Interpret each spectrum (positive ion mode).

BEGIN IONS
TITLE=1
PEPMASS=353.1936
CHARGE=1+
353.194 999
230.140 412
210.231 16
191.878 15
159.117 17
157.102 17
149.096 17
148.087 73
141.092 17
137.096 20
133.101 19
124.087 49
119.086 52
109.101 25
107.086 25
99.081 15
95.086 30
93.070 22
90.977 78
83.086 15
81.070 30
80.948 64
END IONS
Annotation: Small ions: 148.087 C8H10N3+, 119.086 C9H11+, 109.101 C8H13+, 107.086 C8H11+, 95.086 C7H11+, 93.070 C7H9+, 81.070 C6H9+. No confident formula. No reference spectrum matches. tR 583 s.

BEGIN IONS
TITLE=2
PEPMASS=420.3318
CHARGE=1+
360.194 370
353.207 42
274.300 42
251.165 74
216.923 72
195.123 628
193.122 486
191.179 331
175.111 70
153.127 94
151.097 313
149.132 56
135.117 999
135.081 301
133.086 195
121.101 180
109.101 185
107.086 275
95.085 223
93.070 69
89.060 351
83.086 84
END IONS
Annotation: Small ions: 149.132 C11H17+, 135.117 C10H15+, 135.081 C9H11O+, 133.086 C6H13O3+, 121.101 C9H13+, 109.101 C8H13+, 107.086 C8H11+, 95.085 C7H11+, 93.070 C7H9+, 89.060 C4H9O2+, 83.086 C6H11+. Commonly read as 133.086 (polyethylene glycol unit), 89.060 (polyethylene glycol unit), though other structures fit. No confident formula. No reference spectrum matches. tR 584 s.

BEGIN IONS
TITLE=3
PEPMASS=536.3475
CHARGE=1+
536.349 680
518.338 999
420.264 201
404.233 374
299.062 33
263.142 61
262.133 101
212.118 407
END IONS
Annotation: No confident formula. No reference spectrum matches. tR 585 s.

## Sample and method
Source given for the study: environmental samples
Acquired on: Q Exactive
Study design: Non-targeted LC-MS/MS of dissolved organic matter extracted from coral reef seawater collected during a cruise across several reef sites. The design compares reef water samples from different sites, with system blanks as controls.
Setting: coral reef
Material: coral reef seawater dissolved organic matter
Extract: PPL solid phase extraction
Data set: Coral Reef DOM - HRAMP
Keywords: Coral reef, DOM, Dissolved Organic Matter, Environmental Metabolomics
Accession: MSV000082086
